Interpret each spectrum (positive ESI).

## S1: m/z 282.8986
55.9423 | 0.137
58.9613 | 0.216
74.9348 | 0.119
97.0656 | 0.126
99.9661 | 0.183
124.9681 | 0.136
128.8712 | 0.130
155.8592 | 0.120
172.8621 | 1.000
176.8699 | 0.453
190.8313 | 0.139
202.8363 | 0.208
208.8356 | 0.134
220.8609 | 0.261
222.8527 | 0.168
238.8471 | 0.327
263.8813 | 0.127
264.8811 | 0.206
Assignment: Unknown.

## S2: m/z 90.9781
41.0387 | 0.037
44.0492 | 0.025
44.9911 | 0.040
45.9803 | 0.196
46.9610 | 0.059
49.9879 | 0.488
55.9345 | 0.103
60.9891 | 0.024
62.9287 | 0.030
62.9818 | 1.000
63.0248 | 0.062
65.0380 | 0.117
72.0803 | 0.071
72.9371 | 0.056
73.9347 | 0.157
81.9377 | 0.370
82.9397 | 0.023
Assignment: Unknown.

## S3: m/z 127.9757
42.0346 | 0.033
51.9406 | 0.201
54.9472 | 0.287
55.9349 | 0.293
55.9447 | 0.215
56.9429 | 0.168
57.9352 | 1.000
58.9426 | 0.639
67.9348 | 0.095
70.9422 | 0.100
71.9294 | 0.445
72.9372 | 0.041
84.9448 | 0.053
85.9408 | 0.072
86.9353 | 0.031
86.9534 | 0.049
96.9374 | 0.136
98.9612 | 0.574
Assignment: Reads as inorganic or metal-containing ion.

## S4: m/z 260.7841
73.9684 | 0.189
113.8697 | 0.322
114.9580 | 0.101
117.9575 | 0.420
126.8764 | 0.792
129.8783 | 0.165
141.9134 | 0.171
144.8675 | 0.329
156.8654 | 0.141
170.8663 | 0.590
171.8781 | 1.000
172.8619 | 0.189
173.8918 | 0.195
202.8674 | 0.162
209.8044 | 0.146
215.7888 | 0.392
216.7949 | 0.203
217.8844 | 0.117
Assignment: Losses from the precursor: CO2 to 216.7949.

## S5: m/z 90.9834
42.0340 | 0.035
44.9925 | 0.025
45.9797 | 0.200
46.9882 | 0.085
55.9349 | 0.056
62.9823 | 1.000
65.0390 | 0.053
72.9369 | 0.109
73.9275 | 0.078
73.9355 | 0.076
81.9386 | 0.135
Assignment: Reads as inorganic or metal-containing ion.

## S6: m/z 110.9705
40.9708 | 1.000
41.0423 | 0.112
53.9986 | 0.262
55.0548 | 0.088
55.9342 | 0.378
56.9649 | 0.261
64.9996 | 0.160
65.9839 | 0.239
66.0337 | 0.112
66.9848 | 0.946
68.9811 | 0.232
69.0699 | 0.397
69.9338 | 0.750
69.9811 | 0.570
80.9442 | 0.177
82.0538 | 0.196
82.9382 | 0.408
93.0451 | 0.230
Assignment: Losses from the precursor: C2H4 to 82.9382.

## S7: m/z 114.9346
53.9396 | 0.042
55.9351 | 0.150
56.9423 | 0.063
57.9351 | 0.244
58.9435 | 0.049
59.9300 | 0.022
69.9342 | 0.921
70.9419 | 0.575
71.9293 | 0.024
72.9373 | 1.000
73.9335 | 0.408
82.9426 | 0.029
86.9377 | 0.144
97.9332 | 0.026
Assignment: Reads as inorganic or metal-containing ion.

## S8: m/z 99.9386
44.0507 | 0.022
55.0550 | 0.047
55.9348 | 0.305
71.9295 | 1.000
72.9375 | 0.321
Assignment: Reads as inorganic or metal-containing ion.

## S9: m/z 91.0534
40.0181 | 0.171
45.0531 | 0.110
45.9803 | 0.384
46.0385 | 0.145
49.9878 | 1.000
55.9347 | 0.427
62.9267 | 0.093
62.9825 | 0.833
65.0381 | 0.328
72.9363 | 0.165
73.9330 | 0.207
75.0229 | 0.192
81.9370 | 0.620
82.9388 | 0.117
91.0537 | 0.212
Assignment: Fragments with one fitting formula: 65.0381 C5H5+.

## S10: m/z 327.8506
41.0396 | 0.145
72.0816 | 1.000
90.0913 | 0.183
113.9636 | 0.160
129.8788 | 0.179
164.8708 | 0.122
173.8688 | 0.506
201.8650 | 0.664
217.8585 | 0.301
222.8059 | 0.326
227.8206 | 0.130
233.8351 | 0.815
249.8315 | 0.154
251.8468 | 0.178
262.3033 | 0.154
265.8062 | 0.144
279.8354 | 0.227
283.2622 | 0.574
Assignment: Fragments with one fitting formula: 90.0913 C4H12NO+, 72.0816 C4H10N+, 41.0396 C3H5+.

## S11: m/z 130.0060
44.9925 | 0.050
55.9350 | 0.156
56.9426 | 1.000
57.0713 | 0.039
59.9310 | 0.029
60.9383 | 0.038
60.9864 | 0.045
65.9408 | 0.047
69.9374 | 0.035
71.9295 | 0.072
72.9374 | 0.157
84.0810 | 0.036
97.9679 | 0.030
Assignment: Reads as inorganic or metal-containing ion.

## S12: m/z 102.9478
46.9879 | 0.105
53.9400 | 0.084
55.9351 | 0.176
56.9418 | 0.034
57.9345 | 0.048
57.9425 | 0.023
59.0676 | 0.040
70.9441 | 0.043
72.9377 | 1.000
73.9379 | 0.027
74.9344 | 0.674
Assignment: Reads as inorganic or metal-containing ion.

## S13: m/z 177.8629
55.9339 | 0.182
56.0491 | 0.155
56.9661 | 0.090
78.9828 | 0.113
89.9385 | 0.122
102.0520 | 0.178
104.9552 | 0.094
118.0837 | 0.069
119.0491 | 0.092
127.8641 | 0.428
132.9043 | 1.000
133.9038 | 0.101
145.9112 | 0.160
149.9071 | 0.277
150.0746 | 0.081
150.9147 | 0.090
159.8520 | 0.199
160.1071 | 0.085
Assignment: Losses from the precursor: H2O to 159.8520.

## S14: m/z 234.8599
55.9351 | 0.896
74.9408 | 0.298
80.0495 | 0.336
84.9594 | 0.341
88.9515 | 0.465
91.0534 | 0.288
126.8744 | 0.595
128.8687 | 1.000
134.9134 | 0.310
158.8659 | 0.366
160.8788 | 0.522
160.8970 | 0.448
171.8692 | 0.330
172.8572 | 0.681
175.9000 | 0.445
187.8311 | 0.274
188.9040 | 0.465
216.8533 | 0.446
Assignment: Unassigned.

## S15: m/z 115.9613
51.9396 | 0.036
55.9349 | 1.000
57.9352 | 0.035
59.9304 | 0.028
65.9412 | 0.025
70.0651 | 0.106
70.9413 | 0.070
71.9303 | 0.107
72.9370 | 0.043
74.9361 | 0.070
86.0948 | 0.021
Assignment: Reads as inorganic or metal-containing ion.

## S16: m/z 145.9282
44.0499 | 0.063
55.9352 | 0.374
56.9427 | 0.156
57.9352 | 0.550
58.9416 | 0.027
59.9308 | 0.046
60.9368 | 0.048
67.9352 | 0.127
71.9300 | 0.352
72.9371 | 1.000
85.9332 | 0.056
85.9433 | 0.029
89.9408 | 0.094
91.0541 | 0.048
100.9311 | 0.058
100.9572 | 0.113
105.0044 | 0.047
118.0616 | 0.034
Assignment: Reads as inorganic or metal-containing ion.

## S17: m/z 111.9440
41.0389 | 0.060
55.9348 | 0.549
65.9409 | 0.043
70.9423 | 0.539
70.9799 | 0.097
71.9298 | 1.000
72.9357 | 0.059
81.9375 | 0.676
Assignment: Reads as inorganic or metal-containing ion.

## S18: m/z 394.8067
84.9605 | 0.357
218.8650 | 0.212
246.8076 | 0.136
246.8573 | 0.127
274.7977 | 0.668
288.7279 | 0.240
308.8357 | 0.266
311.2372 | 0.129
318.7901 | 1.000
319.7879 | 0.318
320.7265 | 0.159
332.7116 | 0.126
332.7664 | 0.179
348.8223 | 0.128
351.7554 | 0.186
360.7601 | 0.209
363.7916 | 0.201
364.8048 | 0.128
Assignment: Not annotated.

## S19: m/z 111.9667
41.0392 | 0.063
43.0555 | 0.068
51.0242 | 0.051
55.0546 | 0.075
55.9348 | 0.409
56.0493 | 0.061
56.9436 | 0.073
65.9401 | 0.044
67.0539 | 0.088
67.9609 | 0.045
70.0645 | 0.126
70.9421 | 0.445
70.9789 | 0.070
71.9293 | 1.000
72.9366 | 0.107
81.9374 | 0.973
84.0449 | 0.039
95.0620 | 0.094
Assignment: Reads as inorganic or metal-containing ion.

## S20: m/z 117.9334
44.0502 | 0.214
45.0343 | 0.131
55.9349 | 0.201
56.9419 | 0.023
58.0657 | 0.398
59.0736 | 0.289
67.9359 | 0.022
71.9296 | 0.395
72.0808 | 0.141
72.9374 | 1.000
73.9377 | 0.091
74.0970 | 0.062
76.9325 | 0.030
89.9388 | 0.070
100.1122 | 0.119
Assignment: No annotation.

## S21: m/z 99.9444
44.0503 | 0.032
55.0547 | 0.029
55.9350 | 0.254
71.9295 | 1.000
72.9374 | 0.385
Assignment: Reads as inorganic or metal-containing ion.

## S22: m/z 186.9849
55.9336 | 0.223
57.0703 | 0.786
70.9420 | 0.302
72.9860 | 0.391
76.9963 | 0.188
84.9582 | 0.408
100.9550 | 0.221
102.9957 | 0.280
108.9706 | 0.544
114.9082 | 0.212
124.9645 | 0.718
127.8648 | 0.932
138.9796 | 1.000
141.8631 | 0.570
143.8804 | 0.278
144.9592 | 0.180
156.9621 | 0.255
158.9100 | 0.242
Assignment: Unknown.

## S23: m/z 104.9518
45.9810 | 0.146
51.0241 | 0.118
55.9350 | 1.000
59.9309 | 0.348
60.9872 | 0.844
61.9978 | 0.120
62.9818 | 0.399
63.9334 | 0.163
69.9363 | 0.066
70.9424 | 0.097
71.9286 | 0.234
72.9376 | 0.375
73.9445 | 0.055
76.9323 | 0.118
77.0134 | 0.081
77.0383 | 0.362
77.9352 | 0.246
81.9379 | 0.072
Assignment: Losses from the precursor: CH3NO to 59.9309.

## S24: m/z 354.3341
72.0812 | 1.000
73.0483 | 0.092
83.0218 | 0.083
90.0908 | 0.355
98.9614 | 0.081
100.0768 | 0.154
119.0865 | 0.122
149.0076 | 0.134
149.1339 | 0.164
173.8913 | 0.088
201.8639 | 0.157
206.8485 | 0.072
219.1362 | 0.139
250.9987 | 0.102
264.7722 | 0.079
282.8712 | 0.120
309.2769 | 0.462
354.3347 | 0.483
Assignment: Losses from the precursor: C2H7N to 309.2769. Fragments with one fitting formula: 119.0865 C9H11+, 100.0768 C5H10NO+, 90.0908 C4H12NO+, 72.0812 C4H10N+.

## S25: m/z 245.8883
56.9429 | 0.070
84.9602 | 0.042
99.9342 | 0.044
100.9315 | 0.069
111.8674 | 0.055
112.8778 | 0.053
127.8739 | 0.123
128.8725 | 0.377
129.8800 | 0.108
144.8646 | 0.050
155.8696 | 0.068
155.8988 | 0.088
156.8665 | 0.217
170.8611 | 0.045
171.8646 | 0.509
172.8605 | 1.000
187.8455 | 0.040
201.8631 | 0.043 <CHBrNO2S2+ (loss of C2H4O)>
Assignment: Best ion formula, uncertain: C3H5BrNO3S2+.

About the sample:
Species: Homo sapiens
Acquired on: 6545 Q-TOF LC/MS
Dataset: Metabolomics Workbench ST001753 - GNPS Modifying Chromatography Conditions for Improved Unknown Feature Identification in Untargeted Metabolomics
